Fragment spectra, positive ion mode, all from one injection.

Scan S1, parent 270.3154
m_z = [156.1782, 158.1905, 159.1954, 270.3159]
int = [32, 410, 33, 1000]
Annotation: [M]+ of C18H40N, probably Dimethyldioctylammonium, CCCCCCCC[N+](C)(C)CCCCCCCC. Likely class: Organonitrogen compounds. Confidence 0.83. Retention 382 s.
Peak assignments: m/z 158.1905 C10H24N+ | m/z 270.3159 C18H40N+ precursor
Structure candidates for C18H40N [M]+, most likely first: 0.83 Dimethyldioctylammonium, CCCCCCCC[N+](C)(C)CCCCCCCC | 0.17 other

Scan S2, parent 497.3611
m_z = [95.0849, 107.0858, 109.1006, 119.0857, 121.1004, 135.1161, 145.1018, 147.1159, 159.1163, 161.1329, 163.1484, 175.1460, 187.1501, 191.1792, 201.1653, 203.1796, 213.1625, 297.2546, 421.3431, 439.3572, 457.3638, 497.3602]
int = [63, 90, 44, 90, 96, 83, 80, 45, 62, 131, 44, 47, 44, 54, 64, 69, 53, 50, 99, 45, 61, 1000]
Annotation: Best ion formula, uncertain: C32H49O4+. A better scan would help confirm this. Confidence 0.83. Retention 401 s.
Peak assignments: m/z 95.0849 C7H11+ | m/z 107.0858 C8H11+ | m/z 109.1006 C8H13+ | m/z 119.0857 C9H11+ | m/z 121.1004 C9H13+ | m/z 135.1161 C10H15+ | m/z 145.1018 C11H13+ | m/z 159.1163 C12H15+ | m/z 161.1329 C12H17+ | m/z 163.1484 C12H19+ | m/z 191.1792 C14H23+ | m/z 203.1796 C15H23+ | m/z 439.3572 C30H47O2+ loss of C2H2O2 | m/z 497.3602 C32H49O4+ precursor

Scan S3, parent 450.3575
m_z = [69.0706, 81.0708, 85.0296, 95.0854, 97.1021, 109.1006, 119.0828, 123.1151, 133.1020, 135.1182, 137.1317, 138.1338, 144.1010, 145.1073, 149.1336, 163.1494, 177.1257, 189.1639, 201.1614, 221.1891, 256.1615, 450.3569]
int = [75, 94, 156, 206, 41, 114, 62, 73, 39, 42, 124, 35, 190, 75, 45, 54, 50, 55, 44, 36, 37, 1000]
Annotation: Best ion formula, uncertain: C27H48NO4+. A better scan would help confirm this. Retention 409 s.

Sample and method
Source: Acinonyx jubatus
Acquired on: maXis
Method: C18 positive ESI maXis
Treatment: original diet (Special Beef)
Health: healthy
Material: feces
Project: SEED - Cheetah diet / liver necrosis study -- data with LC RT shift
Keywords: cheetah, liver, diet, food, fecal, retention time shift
